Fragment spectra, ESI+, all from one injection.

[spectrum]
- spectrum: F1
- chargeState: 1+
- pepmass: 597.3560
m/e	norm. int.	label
597.3644	100.0	C30H54NaO10+ (precursor)
353.2306	19.8
409.2565	17.4
211.0950	13.6
125.0959	12.0	C8H13O+
109.1012	10.3	C8H13+
95.0856	10.0	C7H11+
81.0700	9.6	C6H9+
93.0699	9.2	C7H9+
97.1013	8.6	C7H13+
107.0858	7.9	C8H11+
149.0967	7.6	C10H13O+
121.1014	7.5
133.1018	7.3
299.2008	7.2	C20H27O2+
285.1329	6.8
67.0547	6.6	C5H7+
119.0860	6.5	C9H11+
189.1127	6.4	C9H17O4+
140.0684	6.2
227.1294	6.1	C12H19O4+
317.2124	6.0	C20H29O3+
Result: Best ion formula, uncertain: C30H54NaO10+. This scan alone may not settle the call. Eluted at 270 s.

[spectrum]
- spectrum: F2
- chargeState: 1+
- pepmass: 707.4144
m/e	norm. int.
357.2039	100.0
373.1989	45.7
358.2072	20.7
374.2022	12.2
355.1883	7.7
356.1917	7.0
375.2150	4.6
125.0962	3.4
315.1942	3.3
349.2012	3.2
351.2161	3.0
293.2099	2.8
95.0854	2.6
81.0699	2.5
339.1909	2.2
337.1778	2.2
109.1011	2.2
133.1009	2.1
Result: Best ion formula, uncertain: C40H60NaO9+. Eluted at 270 s.

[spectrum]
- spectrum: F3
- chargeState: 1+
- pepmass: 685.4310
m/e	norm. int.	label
351.2150	100.0	C20H31O5+
317.2108	75.0	C20H29O3+
353.2304	61.2	C20H33O5+
349.1992	47.6	C20H29O5+
335.2196	46.7	C20H31O4+
357.2041	36.6	C22H29O4+
352.2182	26.5
355.1881	26.1	C22H27O4+
337.2341	21.9
315.1949	21.3	C20H27O3+
350.2013	16.0
271.2058	14.8	C19H27O+
333.2051	14.6	C20H29O4+
338.2378	11.7
354.2337	10.7
269.1895	10.5	C19H25O+
253.1946	9.8	C19H25+
201.1641	9.7	C15H21+
299.1994	9.5	C20H27O2+
358.2068	9.2
356.1902	8.7
373.1976	8.2	C29H25+
Result: Best ion formula, uncertain: C40H61O9+. Eluted at 269 s.

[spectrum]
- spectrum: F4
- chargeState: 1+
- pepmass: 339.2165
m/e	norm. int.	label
293.2111	100.0	C18H29O3+ (loss of CH2O2)
151.1118	63.6	C10H15O+ (loss of C9H16O4)
339.2141	49.1	C19H31O5+ (precursor)
305.1744	40.8	C18H25O4+ (loss of CH6O)
239.1067	37.3
95.0855	34.9	C7H11+
71.0858	31.6	C5H11+
93.0700	30.5	C7H9+
81.0700	30.4	C6H9+
109.1012	29.5	C8H13+
99.0805	27.6	C6H11O+
275.2000	26.6	C18H27O2+ (loss of CH2O2 + H2O)
107.0856	25.7	C8H11+
294.2146	23.8
95.0492	21.3	C6H7O+
67.0546	19.9	C5H7+
105.0700	19.3	C8H9+
121.1012	19.1
133.1012	18.8
135.1167	17.8	C10H15+
123.0805	17.6	C8H11O+
119.0854	17.6	C9H11+
Result: Ion C19H31O5+, likely [M+H]+ of C19H30O5; structure open. This scan alone may not settle the call. Eluted at 270 s.

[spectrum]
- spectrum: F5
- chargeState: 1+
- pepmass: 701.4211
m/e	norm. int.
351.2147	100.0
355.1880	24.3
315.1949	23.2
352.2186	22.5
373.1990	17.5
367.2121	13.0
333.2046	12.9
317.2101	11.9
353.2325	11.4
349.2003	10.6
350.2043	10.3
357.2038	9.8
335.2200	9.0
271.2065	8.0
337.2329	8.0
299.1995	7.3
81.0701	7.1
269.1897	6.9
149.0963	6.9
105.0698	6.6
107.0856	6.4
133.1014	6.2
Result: Possibly a dimer of the ion at 351.2147. Fragments with one fitting formula: 107.0856 C8H11+, 105.0698 C8H9+, 81.0701 C6H9+. Eluted at 271 s.

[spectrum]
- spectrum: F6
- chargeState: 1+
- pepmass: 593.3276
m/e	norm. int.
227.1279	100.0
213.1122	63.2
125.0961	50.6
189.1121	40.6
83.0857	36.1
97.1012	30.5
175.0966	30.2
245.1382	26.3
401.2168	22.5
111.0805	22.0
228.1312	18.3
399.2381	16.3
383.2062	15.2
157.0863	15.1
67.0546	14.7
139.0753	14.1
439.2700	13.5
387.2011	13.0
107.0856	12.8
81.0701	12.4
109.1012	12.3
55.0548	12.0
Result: Fragments with one fitting formula: 109.1012 C8H13+, 107.0856 C8H11+, 97.1012 C7H13+, 83.0857 C6H11+, 81.0701 C6H9+, 67.0546 C5H7+, 55.0548 C4H7+. Candidate ion formulas, none certain: C32H49O10+ (96% of fragment height). Eluted at 271 s.

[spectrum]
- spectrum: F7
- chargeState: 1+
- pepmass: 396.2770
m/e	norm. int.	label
355.1882	100.0
337.1773	46.6
253.1949	41.0	C19H25+ (loss of C3H13NO5)
287.2002	40.8	C19H27O2+ (loss of C3H11NO3)
167.1067	39.1	C10H15O2+
107.0856	36.5	C8H11+
149.0961	36.0	C10H13O+
333.2058	31.6	C20H29O4+ (loss of C2H9NO)
133.1012	30.0
95.0856	28.9	C7H11+
109.1014	28.4	C8H13+
335.2197	28.4	C20H31O4+ (loss of C2H7NO)
93.0700	26.6	C7H9+
299.2004	26.6	C20H27O2+ (loss of C2H11NO3)
81.0701	25.1	C6H9+
121.1011	22.8
356.1917	22.0
123.1168	20.7	C9H15+
125.0960	20.4	C8H13O+
135.1167	20.2	C10H15+
211.1485	19.1	C16H19+ (loss of C6H19NO5)
315.1964	18.6	C20H27O3+ (loss of C2H11NO2)
Result: Ion C22H38NO5+, likely [M+NH4]+ of C22H34O5; structure open. This scan alone may not settle the call. Eluted at 271 s.
Candidates for C22H34O5 [M+NH4]+, with the chance of each: CC(=O)OCC1=CC(=O)CC2C1(C)CCC(C)C2(C)CCC(C)CC(=O)O: 5% | Pleuromutilin, C=CC1(C)CC(OC(=O)CO)C2(C)C(C)CCC3(CCC(=O)C32)C(C)C1O: 4% | CC(=O)OCC1(O)CC23CCC4C(C)(C(=O)O)CCCC4(C)C2CCC1C3: 3% | none of these: 88%

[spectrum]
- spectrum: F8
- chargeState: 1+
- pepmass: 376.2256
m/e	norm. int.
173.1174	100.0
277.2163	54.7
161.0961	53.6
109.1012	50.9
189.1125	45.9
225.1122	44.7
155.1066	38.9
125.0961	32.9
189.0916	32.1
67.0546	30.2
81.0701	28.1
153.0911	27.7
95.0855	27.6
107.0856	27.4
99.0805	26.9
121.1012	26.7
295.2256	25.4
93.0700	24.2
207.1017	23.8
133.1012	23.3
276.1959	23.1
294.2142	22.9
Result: Fragments with one fitting formula: 109.1012 C8H13+, 107.0856 C8H11+, 95.0855 C7H11+, 93.0700 C7H9+, 81.0701 C6H9+, 67.0546 C5H7+. Candidate ion formulas, none certain: C18H35NO5P+ (100% of fragment height). Eluted at 269 s.

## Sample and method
Organism: Mus musculus
MS platform: Q Exactive
Study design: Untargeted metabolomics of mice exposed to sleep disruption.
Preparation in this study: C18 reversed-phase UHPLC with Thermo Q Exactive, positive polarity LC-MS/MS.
Strain: C57BL/6N
Method: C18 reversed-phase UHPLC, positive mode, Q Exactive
Treatment: sleep disruption (group not specified)
Study: ONR MouseStudy
Accession: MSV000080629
